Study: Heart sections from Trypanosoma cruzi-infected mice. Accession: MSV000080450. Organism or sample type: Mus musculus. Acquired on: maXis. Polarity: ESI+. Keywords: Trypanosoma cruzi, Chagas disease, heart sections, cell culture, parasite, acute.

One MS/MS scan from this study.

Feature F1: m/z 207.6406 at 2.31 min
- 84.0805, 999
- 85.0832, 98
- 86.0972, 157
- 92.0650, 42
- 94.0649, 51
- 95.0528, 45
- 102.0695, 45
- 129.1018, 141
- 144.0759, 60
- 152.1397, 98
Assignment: No confident formula. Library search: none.
